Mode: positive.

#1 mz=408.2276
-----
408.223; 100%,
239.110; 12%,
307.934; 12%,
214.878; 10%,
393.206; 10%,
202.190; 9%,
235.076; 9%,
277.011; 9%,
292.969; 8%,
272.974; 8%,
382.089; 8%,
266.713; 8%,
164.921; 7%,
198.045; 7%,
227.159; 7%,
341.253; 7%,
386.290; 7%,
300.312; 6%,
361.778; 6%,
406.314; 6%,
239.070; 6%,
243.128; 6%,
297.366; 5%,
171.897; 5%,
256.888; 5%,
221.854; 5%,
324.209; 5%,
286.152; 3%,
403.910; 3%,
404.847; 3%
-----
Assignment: Tentative composition C22H31N3NaO3+. Another ion of the same compound would help confirm this. RT 3.9 min.

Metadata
Acquired on: maXis
Dose: 10 µM
Run type: standard
Extract: methanol
Title: NIH Pharmacologically Active Library
